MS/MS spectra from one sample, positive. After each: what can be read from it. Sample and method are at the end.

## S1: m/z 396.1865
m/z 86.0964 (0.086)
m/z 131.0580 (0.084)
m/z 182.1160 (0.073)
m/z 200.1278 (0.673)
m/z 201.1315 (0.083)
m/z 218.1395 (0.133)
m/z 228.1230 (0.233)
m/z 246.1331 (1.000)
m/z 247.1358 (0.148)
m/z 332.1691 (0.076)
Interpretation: C16H30NO10+; most likely C16H29NO10 as [M+H]+. No structure assigned. tR 55 s.
Assigned peaks: 86.0964 C5H12N+; 200.1278 C10H18NO3+; 218.1395 C10H20NO4+; 228.1230 C11H18NO4+; 246.1331 C11H20NO5+; 332.1691 C15H26NO7+ loss of CH2O2 + H2O

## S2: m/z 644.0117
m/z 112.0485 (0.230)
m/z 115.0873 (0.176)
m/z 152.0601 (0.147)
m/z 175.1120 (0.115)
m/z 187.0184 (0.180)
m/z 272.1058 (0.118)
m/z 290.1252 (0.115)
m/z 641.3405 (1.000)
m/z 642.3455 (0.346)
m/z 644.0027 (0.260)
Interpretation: Fragments with one fitting formula: 115.0873 C5H11N2O+. Formula: undetermined. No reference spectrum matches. tR 57 s.

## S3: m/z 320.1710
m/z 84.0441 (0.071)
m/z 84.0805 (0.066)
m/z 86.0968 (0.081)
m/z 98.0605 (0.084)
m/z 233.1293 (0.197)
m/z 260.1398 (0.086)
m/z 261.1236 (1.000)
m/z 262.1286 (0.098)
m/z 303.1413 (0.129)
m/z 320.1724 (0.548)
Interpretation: Tentatively N=C(N)NCCCC1NC(=O)C(Cc2ccc(O)cc2)NC1=O or a related isomer (C15H21N5O3, [M+H]+). tR 59 s.
Chance of each structure for C15H21N5O3 [M+H]+: 0.58 N=C(N)NCCCC1NC(=O)C(Cc2ccc(O)cc2)NC1=O; 0.42 something else
Assigned peaks: 84.0441 C4H6NO+; 84.0805 C5H10N+; 86.0968 C5H12N+; 98.0605 C5H8NO+; 233.1293 C13H17N2O2+ loss of C2H5N3O; 260.1398 C14H18N3O2+ loss of CH4N2O; 261.1236 C14H17N2O3+ loss of CH5N3; 320.1724 C15H22N5O3+ (precursor)

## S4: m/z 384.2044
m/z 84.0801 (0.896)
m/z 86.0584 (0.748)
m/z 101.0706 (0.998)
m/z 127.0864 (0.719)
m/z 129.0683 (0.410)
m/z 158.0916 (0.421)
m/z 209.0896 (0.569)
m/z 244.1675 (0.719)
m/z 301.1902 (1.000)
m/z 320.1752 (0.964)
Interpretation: Fragments with one fitting formula: 158.0916 C6H12N3O2+, 101.0706 C4H9N2O+, 84.0801 C5H10N+. Possible markers: 84.0801 (lysine or pipecolate immonium). Candidate ion formulas, none certain: C20H26N5O3+ (81% of fragment height). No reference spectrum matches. tR 59 s.

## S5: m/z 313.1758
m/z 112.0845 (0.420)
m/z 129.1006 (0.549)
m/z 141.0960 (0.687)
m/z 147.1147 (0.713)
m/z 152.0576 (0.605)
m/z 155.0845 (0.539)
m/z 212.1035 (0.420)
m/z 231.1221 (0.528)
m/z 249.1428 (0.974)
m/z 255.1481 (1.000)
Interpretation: Formula: undetermined. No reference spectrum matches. tR 60 s.

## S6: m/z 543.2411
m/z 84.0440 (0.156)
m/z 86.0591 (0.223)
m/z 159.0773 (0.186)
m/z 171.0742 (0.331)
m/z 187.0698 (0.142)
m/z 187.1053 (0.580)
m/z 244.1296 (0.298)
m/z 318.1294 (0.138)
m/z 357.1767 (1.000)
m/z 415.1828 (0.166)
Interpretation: C22H35N6O10+; most likely C22H34N6O10 as [M+H]+. No structure assigned. A better scan would help confirm this. tR 60 s.
Assigned peaks: 84.0440 C4H6NO+; 86.0591 C4H8NO+; 159.0773 C6H11N2O3+; 171.0742 C5H9N5O2+•; 187.0698 C5H9N5O3+•; 244.1296 C10H18N3O4+; 318.1294 C12H20N3O7+; 415.1828 C17H27N4O8+

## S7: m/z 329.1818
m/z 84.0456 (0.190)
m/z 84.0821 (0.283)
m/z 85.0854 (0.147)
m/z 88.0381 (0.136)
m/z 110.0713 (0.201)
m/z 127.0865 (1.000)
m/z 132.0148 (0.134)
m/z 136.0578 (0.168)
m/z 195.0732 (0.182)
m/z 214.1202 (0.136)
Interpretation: Ion formula probably C14H25N4O5+. tR 61 s.
Assigned peaks: 110.0713 C5H8N3+; 127.0865 C6H11N2O+; 195.0732 C4H11N4O5+

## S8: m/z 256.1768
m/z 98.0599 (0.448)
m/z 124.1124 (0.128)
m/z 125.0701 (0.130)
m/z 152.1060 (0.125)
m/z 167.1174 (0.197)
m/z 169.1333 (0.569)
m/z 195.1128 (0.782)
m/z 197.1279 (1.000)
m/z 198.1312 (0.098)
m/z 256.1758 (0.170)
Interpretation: Ion formula probably C11H22N5O2+. Likely class: Carboxylic acids and derivatives. tR 62 s.
Chance of each structure for C11H21N5O2 [M+H]+: 0.16 CC(C)C1NC(=O)C(CCCNC(=N)N)NC1=O (in silico); 0.84 something else
Assigned peaks: 98.0599 C5H8NO+; 124.1124 C8H14N+; 125.0701 C6H9N2O+; 167.1174 C9H15N2O+ loss of C2H7N3O; 169.1333 C9H17N2O+ loss of C2H5N3O; 195.1128 C10H15N2O2+ loss of CH7N3; 197.1279 C10H17N2O2+ loss of CH5N3; 256.1758 C11H22N5O2+ (precursor)

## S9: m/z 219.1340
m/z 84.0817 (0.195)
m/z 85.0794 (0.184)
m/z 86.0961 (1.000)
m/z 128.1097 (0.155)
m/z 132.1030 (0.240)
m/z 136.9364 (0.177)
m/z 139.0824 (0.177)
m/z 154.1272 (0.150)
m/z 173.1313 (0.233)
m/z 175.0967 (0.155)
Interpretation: C9H19N2O4+; most likely C9H18N2O4 as [M+H]+. No structure assigned. tR 62 s.

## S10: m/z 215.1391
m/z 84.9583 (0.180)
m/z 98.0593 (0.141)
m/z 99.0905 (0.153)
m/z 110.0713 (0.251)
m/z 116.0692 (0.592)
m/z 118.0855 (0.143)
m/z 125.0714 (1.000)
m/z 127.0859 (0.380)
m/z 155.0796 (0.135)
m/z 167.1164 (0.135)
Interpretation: C10H19N2O3+; most likely C10H18N2O3 as [M+H]+. No structure assigned. tR 62 s.
Assigned peaks: 98.0593 C5H8NO+; 118.0855 C5H12NO2+ loss of C5H7NO; 125.0714 C6H9N2O+ loss of C4H10O2; 127.0859 C6H11N2O+ loss of C4H8O2

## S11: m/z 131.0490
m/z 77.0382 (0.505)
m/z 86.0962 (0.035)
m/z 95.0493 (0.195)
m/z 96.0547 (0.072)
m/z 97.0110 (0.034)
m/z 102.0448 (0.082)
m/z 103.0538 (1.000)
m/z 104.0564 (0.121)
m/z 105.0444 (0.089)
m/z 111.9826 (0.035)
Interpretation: Composition C9H7O+; not identified further. A better scan would help confirm this. tR 65 s.
Assigned peaks: 77.0382 C6H5+ loss of C3H2O; 103.0538 C8H7+ loss of CO

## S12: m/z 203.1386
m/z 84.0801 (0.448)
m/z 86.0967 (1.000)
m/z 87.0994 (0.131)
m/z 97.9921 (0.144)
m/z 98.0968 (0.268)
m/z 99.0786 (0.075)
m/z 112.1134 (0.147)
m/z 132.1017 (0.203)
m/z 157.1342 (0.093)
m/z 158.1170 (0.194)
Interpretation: C9H19N2O3+; most likely C9H18N2O3 as [M+H]+. No structure assigned. Likely class: Carboxylic acids and derivatives. tR 66 s.
Assigned peaks: 84.0801 C5H10N+; 86.0967 C5H12N+; 98.0968 C6H12N+; 132.1017 C6H14NO2+ loss of C3H5NO; 157.1342 C8H17N2O+ loss of CH2O2; 158.1170 C8H16NO2+ loss of CH3NO

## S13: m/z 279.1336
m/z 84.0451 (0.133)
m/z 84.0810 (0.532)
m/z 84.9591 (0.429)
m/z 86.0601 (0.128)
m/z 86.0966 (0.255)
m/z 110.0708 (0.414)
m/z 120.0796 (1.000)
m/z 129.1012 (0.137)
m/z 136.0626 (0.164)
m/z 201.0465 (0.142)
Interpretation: Composition C14H19N2O4+; not identified further. A better scan would help confirm this. tR 67 s.

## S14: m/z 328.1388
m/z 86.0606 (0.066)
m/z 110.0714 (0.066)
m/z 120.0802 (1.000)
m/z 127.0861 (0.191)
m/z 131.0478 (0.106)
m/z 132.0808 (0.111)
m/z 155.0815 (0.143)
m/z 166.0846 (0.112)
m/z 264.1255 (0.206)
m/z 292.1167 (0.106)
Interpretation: C15H22NO7+; most likely C15H21NO7 as [M+H]+. No structure assigned. A better scan would help confirm this. tR 67 s.
Assigned peaks: 86.0606 C4H8NO+; 120.0802 C8H10N+; 132.0808 C9H10N+; 292.1167 C15H18NO5+ loss of 2 H2O

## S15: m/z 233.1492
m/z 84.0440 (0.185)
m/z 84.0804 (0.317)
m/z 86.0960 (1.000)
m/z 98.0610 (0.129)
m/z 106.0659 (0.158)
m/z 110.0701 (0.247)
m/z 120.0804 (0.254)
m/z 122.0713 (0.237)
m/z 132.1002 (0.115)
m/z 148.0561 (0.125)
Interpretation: C10H21N2O4+; most likely C10H20N2O4 as [M+H]+. No structure assigned. tR 70 s.
Assigned peaks: 84.0440 C4H6NO+; 84.0804 C5H10N+; 86.0960 C5H12N+; 98.0610 C5H8NO+; 106.0659 C7H8N+; 120.0804 C8H10N+

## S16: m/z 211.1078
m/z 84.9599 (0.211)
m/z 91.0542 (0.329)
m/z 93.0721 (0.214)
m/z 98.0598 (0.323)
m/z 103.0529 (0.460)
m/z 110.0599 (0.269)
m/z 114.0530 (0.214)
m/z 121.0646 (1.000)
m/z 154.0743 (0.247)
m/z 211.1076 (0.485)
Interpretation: C10H15N2O3+; most likely C10H14N2O3 as [M+H]+. No structure assigned. tR 71 s.

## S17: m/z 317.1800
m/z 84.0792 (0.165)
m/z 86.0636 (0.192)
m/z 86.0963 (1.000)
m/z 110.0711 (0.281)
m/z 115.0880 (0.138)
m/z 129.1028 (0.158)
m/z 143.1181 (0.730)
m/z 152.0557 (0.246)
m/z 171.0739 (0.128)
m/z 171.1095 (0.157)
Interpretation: Ion formula probably C13H25N4O5+. A better scan would help confirm this. tR 71 s.
Chance of each structure for C13H24N4O5 [M+H]+: 0.09 Gly-Leu-Gln, CC(C)CC(NC(=O)CN)C(=O)NC(CCC(N)=O)C(=O)O; 0.06 Gly-Ile-Gln, CCC(C)C(NC(=O)CN)C(=O)NC(CCC(N)=O)C(=O)O; 0.85 something else
Assigned peaks: 86.0963 C5H12N+; 110.0711 C5H8N3+; 129.1028 C6H13N2O+; 143.1181 C7H15N2O+; 152.0557 C4H10NO5+

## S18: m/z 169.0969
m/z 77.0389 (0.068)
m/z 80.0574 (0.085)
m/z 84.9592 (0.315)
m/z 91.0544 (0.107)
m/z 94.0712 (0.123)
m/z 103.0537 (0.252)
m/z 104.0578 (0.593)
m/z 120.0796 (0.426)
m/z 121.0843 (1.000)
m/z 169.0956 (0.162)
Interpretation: Ion formula probably C8H13N2O2+. tR 71 s.

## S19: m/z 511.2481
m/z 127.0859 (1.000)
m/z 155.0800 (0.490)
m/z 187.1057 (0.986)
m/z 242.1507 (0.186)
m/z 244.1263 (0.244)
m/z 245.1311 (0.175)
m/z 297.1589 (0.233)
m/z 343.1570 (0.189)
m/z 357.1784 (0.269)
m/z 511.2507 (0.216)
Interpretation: Formula: undetermined. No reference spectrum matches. tR 72 s.

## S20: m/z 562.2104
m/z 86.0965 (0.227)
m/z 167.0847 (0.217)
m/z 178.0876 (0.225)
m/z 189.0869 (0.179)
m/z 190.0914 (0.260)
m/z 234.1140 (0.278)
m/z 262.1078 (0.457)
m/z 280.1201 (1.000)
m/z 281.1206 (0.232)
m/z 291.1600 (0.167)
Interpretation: Ion formula probably C24H36NO14+. A better scan would help confirm this. tR 75 s.

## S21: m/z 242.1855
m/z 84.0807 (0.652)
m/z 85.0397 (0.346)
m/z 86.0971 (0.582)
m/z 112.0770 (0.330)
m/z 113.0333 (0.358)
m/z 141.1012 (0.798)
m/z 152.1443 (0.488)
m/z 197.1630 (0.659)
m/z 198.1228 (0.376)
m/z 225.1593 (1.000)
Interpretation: Composition C12H24N3O2+; not identified further. A better scan would help confirm this. tR 76 s.
Chance of each structure for C12H23N3O2 [M+H]+: 0.12 3-(4-aminobutyl)-6-(2-methylpropyl)piperazine-2,5-dione, CC(C)CC1NC(=O)C(CCCCN)NC1=O; 0.88 something else
Assigned peaks: 84.0807 C5H10N+; 85.0397 C3H5N2O+; 86.0971 C5H12N+; 141.1012 C7H13N2O+; 152.1443 C10H18N+ loss of C2H6N2O2; 198.1228 C9H16N3O2+ loss of C3H8; 225.1593 C12H21N2O2+ loss of NH3

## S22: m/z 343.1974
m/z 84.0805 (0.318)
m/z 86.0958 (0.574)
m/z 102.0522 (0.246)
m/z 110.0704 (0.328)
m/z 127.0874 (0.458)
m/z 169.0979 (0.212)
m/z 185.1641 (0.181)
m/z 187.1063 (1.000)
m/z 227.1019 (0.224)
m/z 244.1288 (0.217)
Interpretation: Ion formula probably C15H27N4O5+. A better scan would help confirm this. tR 76 s.
Assigned peaks: 84.0805 C5H10N+; 86.0958 C5H12N+; 110.0704 C5H8N3+; 127.0874 C6H11N2O+; 169.0979 C8H13N2O2+; 185.1641 C10H21N2O+; 227.1019 C10H15N2O4+; 244.1288 C10H18N3O4+ loss of C5H9NO

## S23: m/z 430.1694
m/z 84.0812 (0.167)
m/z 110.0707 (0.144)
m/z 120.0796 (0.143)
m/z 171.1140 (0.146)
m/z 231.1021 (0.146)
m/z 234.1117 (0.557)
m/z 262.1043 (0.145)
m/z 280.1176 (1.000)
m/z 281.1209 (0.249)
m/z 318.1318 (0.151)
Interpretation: C19H28NO10+; most likely C19H27NO10 as [M+H]+. No structure assigned. A better scan would help confirm this. tR 78 s.
Assigned peaks: 84.0812 C5H10N+; 231.1021 C14H15O3+; 234.1117 C13H16NO3+; 280.1176 C14H18NO5+; 318.1318 C17H20NO5+

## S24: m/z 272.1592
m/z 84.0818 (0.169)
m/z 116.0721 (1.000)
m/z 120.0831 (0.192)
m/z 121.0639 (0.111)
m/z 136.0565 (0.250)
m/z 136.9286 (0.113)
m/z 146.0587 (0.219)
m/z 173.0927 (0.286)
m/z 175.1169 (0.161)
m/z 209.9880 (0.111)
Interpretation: Ion formula probably C12H22N3O4+. A better scan would help confirm this. tR 78 s.

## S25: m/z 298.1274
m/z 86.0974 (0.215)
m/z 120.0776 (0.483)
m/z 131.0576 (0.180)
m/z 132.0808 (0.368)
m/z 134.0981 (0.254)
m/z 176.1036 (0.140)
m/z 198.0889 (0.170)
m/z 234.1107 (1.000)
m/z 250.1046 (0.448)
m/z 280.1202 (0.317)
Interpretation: Composition C14H20NO6+; not identified further. A better scan would help confirm this. tR 79 s.
Assigned peaks: 86.0974 C5H12N+; 132.0808 C9H10N+; 198.0889 C10H14O4+•

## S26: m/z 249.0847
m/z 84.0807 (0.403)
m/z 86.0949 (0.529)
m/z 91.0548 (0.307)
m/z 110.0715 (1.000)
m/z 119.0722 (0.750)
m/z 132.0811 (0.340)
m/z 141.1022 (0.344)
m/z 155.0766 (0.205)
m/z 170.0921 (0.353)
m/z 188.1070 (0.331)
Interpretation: Ion formula probably C10H14N2NaO4+. A better scan would help confirm this. tR 83 s.

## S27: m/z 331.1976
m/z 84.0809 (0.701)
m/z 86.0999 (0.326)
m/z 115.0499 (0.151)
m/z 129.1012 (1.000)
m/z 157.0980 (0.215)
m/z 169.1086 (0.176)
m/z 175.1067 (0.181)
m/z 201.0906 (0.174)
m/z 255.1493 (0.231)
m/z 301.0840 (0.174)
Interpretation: Composition C14H27N4O5+; not identified further. A better scan would help confirm this. tR 86 s.

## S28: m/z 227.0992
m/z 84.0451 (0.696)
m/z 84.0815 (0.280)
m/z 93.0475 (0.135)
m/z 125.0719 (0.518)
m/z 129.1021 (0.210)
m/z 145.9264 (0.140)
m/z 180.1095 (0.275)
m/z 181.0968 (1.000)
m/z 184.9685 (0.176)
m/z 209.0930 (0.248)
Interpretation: Fragments with one fitting formula: 84.0815 C5H10N+, 84.0451 C4H6NO+. Possible markers: 84.0815 (lysine or pipecolate immonium), 84.0451 (glutamate or glutamine fragment). Formula: undetermined. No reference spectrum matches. tR 86 s.

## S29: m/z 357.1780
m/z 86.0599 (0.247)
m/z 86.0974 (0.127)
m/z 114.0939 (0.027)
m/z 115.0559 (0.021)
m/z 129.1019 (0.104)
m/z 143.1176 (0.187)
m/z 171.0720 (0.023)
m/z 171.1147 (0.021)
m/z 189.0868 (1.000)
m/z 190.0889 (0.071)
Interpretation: Ion formula probably C18H26N2NaO4+. tR 87 s.
Assigned peaks: 86.0599 C4H8NO+; 129.1019 C6H13N2O+; 143.1176 C7H15N2O+; 189.0868 C7H13N2O4+

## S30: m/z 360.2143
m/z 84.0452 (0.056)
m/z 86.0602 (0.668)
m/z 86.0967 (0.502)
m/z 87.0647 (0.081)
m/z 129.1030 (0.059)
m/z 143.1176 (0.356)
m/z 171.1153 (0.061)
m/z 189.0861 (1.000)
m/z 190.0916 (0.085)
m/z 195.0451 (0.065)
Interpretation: C16H30N3O6+; most likely C16H29N3O6 as [M+H]+. No structure assigned. A better scan would help confirm this. tR 89 s.
Chance of each structure for C16H29N3O6 [M+H]+: 0.05 Leu-Val-Glu, CC(C)CC(N)C(=O)NC(C(=O)NC(CCC(=O)O)C(=O)O)C(C)C; 0.05 Ile-Val-Glu, CCC(C)C(N)C(=O)NC(C(=O)NC(CCC(=O)O)C(=O)O)C(C)C; 0.03 Val-Leu-Glu, CC(C)CC(NC(=O)C(N)C(C)C)C(=O)NC(CCC(=O)O)C(=O)O; 0.87 something else
Assigned peaks: 84.0452 C4H6NO+; 86.0602 C4H8NO+; 86.0967 C5H12N+; 129.1030 C6H13N2O+; 143.1176 C7H15N2O+; 189.0861 C7H13N2O4+; 195.0451 C13H7O2+

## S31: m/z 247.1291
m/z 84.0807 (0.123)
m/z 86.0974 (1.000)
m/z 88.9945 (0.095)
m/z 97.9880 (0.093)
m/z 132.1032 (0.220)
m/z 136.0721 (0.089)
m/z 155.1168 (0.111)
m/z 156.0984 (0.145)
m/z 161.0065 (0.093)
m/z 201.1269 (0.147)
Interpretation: Ion formula probably C10H19N2O5+. tR 92 s.

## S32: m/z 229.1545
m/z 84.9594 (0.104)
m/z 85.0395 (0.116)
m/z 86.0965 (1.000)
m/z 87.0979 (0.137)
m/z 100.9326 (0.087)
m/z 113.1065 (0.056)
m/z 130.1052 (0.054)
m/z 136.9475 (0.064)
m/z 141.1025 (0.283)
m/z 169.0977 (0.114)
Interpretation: C11H21N2O3+; most likely C11H20N2O3 as [M+H]+. No structure assigned. tR 95 s.
Assigned peaks: 85.0395 C3H5N2O+; 86.0965 C5H12N+; 113.1065 C6H13N2+; 141.1025 C7H13N2O+ loss of C4H8O2; 169.0977 C8H13N2O2+ loss of C3H8O

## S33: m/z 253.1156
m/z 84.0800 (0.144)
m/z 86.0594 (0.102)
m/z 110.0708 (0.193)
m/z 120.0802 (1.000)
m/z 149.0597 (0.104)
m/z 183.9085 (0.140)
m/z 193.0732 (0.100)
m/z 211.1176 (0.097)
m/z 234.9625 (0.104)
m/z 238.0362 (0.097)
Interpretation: Fragments with one fitting formula: 110.0708 C5H8N3+, 86.0594 C4H8NO+, 84.0800 C5H10N+. Possible markers: 110.0708 (histidine immonium). Formula: undetermined. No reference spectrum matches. tR 96 s.

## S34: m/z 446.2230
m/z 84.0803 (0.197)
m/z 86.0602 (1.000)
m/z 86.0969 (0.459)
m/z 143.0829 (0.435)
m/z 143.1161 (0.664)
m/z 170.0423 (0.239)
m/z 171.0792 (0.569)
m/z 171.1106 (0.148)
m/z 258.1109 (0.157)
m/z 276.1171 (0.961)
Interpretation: C18H32N5O8+; most likely C18H31N5O8 as [M+H]+. No structure assigned. A better scan would help confirm this. tR 98 s.
Assigned peaks: 84.0803 C5H10N+; 86.0602 C4H8NO+; 86.0969 C5H12N+; 171.0792 C10H9N3+•; 258.1109 C15H16NO3+

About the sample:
Mass spectrometer: maXis
Preparation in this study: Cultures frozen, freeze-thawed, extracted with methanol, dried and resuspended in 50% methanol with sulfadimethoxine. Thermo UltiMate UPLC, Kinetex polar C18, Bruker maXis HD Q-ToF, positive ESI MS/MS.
Extract: methanol
Medium: fecal culture medium with bile salts
Time: 72 h anaerobic incubation
Run type: medium control
Strain: Propionibacterium acnes HL036PA1
Method: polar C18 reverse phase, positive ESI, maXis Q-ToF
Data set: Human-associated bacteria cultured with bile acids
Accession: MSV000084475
